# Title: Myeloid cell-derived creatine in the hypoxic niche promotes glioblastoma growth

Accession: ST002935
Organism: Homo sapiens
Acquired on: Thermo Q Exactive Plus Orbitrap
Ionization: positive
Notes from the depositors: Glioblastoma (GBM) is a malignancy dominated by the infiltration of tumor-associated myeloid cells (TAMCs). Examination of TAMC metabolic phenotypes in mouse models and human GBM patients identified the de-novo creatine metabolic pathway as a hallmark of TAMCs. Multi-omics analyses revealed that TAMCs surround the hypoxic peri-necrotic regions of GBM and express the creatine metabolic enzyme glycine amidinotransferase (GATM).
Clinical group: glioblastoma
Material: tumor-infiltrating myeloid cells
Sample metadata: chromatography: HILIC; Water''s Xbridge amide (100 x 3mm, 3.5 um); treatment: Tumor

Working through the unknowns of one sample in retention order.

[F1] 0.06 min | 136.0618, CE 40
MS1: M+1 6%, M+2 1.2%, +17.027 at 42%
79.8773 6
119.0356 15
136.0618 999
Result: Composition C5H6N5+; not identified further. A better scan would help confirm this.
Peak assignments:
- m/z 136.0618 precursor
- m/z 119.0356 C5H3N4+ (loss of NH3)

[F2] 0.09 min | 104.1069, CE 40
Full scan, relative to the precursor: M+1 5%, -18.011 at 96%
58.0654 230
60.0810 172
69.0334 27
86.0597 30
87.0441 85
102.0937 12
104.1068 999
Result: Tentatively Choline, C[N+](C)(C)CCO or a related isomer (C5H14NO, [M]+). Class: Organonitrogen compounds.
Structure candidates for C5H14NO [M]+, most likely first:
- 0.44 Choline, C[N+](C)(C)CCO
- 0.56 none of these
Peak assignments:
- m/z 104.1068 precursor
- m/z 60.0810 C3H10N+ (loss of C2H4O)
- m/z 58.0654 C3H8N+ (loss of C2H6O)

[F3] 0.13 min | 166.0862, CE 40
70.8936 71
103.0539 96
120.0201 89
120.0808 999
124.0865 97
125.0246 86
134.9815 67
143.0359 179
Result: [M+H]+ of C9H11NO2; probably Phenylalanine, NC(Cc1ccccc1)C(=O)O or a near isomer. The spectrum may be mixed.
Structure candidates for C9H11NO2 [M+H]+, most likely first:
- 0.45 Phenylalanine, NC(Cc1ccccc1)C(=O)O
- 0.55 none of these
Peak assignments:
- m/z 120.0808 C8H10N+ (loss of CH2O2)
- m/z 103.0539 C8H7+ (loss of CH5NO2)

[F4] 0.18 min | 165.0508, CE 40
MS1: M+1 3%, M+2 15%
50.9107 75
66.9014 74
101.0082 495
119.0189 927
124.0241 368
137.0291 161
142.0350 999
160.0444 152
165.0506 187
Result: Likely magnesium adduct ion: MgC6H9N2O2+.

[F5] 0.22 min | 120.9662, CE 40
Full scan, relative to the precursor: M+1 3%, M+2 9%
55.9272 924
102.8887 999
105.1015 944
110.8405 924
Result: Reads as inorganic or metal-containing ion.

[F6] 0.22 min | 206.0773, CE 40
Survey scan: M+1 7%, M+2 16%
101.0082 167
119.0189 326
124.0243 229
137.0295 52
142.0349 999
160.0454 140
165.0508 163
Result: Likely magnesium adduct ion: MgC8H12N3O2+.

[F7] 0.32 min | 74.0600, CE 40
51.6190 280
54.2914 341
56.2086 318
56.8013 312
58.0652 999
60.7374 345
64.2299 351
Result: Composition C3H8NO+; not identified further. A better scan would help confirm this. Much of the strong signal is not assigned to this ion.

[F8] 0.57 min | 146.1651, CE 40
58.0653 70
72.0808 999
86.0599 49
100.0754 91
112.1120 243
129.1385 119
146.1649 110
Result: [M+H]+ of C7H19N3; probably spermidine, NCCCCNCCCN or a near isomer. The spectrum may be mixed.
Structure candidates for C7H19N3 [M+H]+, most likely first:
- 0.45 spermidine, NCCCCNCCCN
- 0.55 none of these
Peak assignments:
- m/z 146.1649 precursor
- m/z 129.1385 C7H17N2+ (loss of NH3)
- m/z 72.0808 C4H10N+ (loss of C3H10N2)
- m/z 58.0653 C3H8N+ (loss of C4H12N2)

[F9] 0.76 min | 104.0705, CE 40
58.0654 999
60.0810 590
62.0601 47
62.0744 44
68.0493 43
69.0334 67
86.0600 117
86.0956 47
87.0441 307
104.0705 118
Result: Ion C4H10NO2+, likely [M+H]+ of C4H9NO2; structure open. The spectrum may be mixed.
Peak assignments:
- m/z 104.0705 precursor
- m/z 87.0441 C4H7O2+ (loss of NH3)
- m/z 86.0600 C4H8NO+ (loss of H2O)
- m/z 69.0334 C4H5O+ (loss of H2O + NH3)
- m/z 68.0493 C4H6N+ (loss of 2 H2O)
- m/z 62.0601 C2H8NO+ (loss of C2H2O)
- m/z 60.0810 C3H10N+ (loss of CO2)
- m/z 58.0654 C3H8N+ (loss of CH2O2)

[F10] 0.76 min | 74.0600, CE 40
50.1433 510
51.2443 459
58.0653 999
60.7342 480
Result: Composition C3H8NO+; not identified further. A better scan would help confirm this.

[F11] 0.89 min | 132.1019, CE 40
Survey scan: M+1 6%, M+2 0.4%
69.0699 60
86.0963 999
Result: Ion C6H14NO2+, likely [M+H]+ of C6H13NO2; structure open. Class: Carboxylic acids and derivatives.
Structure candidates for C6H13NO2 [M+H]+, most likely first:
- 0.36 Leucine, CC(C)CC(N)C(=O)O
- 0.08 Isoleucine, CCC(C)C(N)C(=O)O
- 0.03 Norleucine, CCCCC(N)C(=O)O
- 0.53 none of these
Peak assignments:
- m/z 86.0963 C5H12N+ (loss of CH2O2)
- m/z 69.0699 C5H9+ (loss of CH5NO2)

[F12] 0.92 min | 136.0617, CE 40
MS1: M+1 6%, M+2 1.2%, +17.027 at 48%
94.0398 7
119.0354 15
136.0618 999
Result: Composition C5H6N5+; not identified further.
Peak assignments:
- m/z 136.0618 precursor
- m/z 119.0354 C5H3N4+ (loss of NH3)
- m/z 94.0398 C4H4N3+ (loss of CH2N2)

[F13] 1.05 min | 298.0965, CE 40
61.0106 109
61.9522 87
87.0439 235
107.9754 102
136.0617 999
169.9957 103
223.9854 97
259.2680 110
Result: [M+H]+ of C11H15N5O3S; probably 5'-methylthioadenosine, CSCC1OC(n2cnc3c(N)ncnc32)C(O)C1O or a near isomer.
Structure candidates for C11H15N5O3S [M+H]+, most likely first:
- 0.22 5'-methylthioadenosine, CSCC1OC(n2cnc3c(N)ncnc32)C(O)C1O
- 0.78 none of these
Peak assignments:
- m/z 136.0617 C5H6N5+
- m/z 107.9754 CH2NO3S+
- m/z 87.0439 C4H7O2+
- m/z 61.0106 C2H5S+

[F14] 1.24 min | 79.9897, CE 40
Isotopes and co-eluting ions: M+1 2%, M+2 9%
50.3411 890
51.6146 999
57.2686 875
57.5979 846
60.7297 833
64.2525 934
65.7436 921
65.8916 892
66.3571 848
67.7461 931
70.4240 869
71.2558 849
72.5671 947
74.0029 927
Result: Reads as inorganic or metal-containing ion.

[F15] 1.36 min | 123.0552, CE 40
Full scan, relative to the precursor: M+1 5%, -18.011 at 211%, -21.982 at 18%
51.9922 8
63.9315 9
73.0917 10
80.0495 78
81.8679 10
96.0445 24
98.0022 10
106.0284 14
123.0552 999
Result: Likely Nicotinamide, NC(=O)c1cccnc1 (C6H6N2O, [M+H]+). Class: Pyridines and derivatives.
Structure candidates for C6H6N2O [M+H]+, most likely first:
- 0.88 Nicotinamide, NC(=O)c1cccnc1
- 0.12 none of these
Peak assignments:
- m/z 123.0552 precursor
- m/z 106.0284 C6H4NO+ (loss of NH3)
- m/z 96.0445 C5H6NO+ (loss of HCN)
- m/z 80.0495 C5H6N+ (loss of HNCO)

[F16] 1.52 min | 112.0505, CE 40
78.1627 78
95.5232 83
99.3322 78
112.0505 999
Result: Composition C4H6N3O+; not identified further. A better scan would help confirm this.

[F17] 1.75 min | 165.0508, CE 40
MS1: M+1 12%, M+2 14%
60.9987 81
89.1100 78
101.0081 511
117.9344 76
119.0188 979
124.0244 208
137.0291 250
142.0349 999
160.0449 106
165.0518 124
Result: Likely magnesium adduct ion: MgC6H9N2O2+.

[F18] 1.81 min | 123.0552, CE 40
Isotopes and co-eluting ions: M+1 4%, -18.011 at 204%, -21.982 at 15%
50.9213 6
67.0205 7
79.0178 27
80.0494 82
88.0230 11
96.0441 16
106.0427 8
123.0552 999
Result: Tentatively Nicotinamide, NC(=O)c1cccnc1 or a related isomer (C6H6N2O, [M+H]+). Class: Pyridines and derivatives.
Structure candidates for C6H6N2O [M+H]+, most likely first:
- 0.31 Nicotinamide, NC(=O)c1cccnc1
- 0.08 Isonicotinamide, NC(=O)c1ccncc1
- 0.61 none of these
Peak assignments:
- m/z 123.0552 precursor
- m/z 96.0441 C5H6NO+ (loss of HCN)
- m/z 80.0494 C5H6N+ (loss of HNCO)
- m/z 79.0178 C5H3O+ (loss of CH4N2)

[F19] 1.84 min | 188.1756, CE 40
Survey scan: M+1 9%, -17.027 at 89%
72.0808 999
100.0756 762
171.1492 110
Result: [M+H]+ of C9H21N3O; probably N8-Acetylspermidine, CC(=O)NCCCCNCCCN or a near isomer. Class: Carboximidic acids and derivatives.
Structure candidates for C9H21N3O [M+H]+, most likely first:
- 0.30 N1-Acetylspermidine, CC(=O)NCCCNCCCCN
- 0.06 N8-Acetylspermidine, CC(=O)NCCCCNCCCN
- 0.64 none of these
Peak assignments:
- m/z 171.1492 C9H19N2O+ (loss of NH3)
- m/z 100.0756 C5H10NO+ (loss of C4H12N2)
- m/z 72.0808 C4H10N+

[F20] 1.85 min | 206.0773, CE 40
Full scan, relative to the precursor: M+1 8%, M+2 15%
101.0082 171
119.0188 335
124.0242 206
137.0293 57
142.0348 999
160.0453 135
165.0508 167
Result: Likely magnesium adduct ion: MgC8H12N3O2+.

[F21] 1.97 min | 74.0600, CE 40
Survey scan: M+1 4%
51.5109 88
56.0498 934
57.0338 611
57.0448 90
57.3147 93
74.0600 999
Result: Ion C3H8NO+, likely [M+H]+ of C3H7NO; structure open.
Structure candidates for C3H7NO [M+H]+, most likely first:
- 0.32 Aminoacetone, CC(=O)CN
- 0.68 none of these
Peak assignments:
- m/z 74.0600 precursor
- m/z 57.0338 C3H5O+ (loss of NH3)
- m/z 56.0498 C3H6N+ (loss of H2O)

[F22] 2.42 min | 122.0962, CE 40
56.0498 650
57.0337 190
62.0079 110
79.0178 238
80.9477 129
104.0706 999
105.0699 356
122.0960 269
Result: Composition C8H12N+; not identified further. The spectrum may be mixed.

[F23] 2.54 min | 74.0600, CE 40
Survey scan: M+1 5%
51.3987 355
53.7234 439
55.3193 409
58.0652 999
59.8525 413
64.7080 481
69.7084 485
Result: Composition C3H8NO+; not identified further. A better scan would help confirm this. Much of the strong signal is not assigned to this ion.

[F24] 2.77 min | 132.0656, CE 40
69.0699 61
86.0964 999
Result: Tentative composition C5H10NO3+. The call may need more than this one scan. Much of the strong signal is not assigned to this ion. The spectrum may be mixed.

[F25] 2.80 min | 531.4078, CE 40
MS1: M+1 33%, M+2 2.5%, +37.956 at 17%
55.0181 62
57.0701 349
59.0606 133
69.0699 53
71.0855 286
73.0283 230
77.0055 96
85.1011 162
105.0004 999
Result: [M+H]+ of C30H58O5S; probably CCCCCCCCCCCCOC(=O)CCSCCC(=O)OCCCCCCC(O)CCCCC or a near isomer. Class: Carboxylic acids and derivatives.
Structure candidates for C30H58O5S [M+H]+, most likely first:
- 0.30 Didodecyl 3,3'-sulphinylbispropionate, CCCCCCCCCCCCOC(=O)CC[S+]([O-])CCC(=O)OCCCCCCCCCCCC
- 0.05 CCCCCCCCCCCCOC(=O)CCSCCC(=O)OCCCCCCC(O)CCCCC
- 0.04 CCCCCCCCCCCCOC(=O)CCSCC(O)C(=O)OCCCCCCCCCCCC
- 0.03 CC(C)CCCCCCCCCOC(=O)CC[S+]([O-])CCC(=O)OCCCCCCCCCC(C)C (in silico)
- 0.03 CCCCCCCCCCCCOC(=O)CCSCCC(=O)OCCCCCCCCCCCCO (in silico)
- 0.55 none of these
Peak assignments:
- m/z 105.0004 C3H5O2S+
- m/z 85.1011 C6H13+
- m/z 77.0055 C2H5OS+
- m/z 73.0283 C3H5O2+
- m/z 71.0855 C5H11+
- m/z 69.0699 C5H9+
- m/z 57.0701 C4H9+
- m/z 55.0181 C3H3O+

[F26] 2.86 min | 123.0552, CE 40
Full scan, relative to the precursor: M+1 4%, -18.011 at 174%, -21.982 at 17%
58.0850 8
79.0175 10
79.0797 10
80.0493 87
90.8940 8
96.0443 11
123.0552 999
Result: [M+H]+ of C6H6N2O; best candidate, uncertain: Nicotinamide, NC(=O)c1cccnc1.
Structure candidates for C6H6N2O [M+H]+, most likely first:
- 0.61 Nicotinamide, NC(=O)c1cccnc1
- 0.31 Isonicotinamide, NC(=O)c1ccncc1
- 0.08 none of these
Peak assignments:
- m/z 123.0552 precursor
- m/z 96.0443 C5H6NO+ (loss of HCN)
- m/z 80.0493 C5H6N+ (loss of HNCO)
- m/z 79.0175 C5H3O+ (loss of CH4N2)

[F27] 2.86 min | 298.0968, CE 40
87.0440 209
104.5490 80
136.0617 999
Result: [M+H]+ of C11H15N5O3S; probably 5'-methylthioadenosine, CSCC1OC(n2cnc3c(N)ncnc32)C(O)C1O or a near isomer.
Structure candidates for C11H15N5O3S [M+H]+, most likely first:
- 0.22 5'-methylthioadenosine, CSCC1OC(n2cnc3c(N)ncnc32)C(O)C1O
- 0.78 none of these
Peak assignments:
- m/z 136.0617 C5H6N5+
- m/z 87.0440 C4H7O2+

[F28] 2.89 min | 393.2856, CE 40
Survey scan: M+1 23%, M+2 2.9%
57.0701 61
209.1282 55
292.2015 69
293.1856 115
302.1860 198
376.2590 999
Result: [M+NH4]+ of C21H33N3O3; best candidate, uncertain: CC(C)(C)C(=O)Nc1cc(NC(=O)C(C)(C)C)cc(NC(=O)C(C)(C)C)c1. Class: Benzene and substituted derivatives.
Structure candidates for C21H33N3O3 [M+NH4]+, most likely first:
- 0.65 CC(C)(C)C(=O)Nc1cc(NC(=O)C(C)(C)C)cc(NC(=O)C(C)(C)C)c1
- 0.05 N-[3,5-bis(2-methylbutanoylamino)phenyl]-2-methylbutanamide, CCC(C)C(=O)Nc1cc(NC(=O)C(C)CC)cc(NC(=O)C(C)CC)c1
- 0.30 none of these
Peak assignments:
- m/z 376.2590 C21H34N3O3+ (loss of NH3)
- m/z 293.1856 C16H25N2O3+
- m/z 292.2015 C16H26N3O2+
- m/z 209.1282 C11H17N2O2+
- m/z 57.0701 C4H9+

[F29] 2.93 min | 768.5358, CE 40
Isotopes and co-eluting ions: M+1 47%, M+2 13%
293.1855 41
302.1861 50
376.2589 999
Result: [2M+NH4]+ of C21H33N3O3; best candidate, uncertain: CC(C)(C)C(=O)Nc1cc(NC(=O)C(C)(C)C)cc(NC(=O)C(C)(C)C)c1. This ion alone may not settle the call.
Peak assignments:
- m/z 376.2589 C21H34N3O3+
- m/z 302.1861 C17H24N3O2+
- m/z 293.1855 C16H25N2O3+
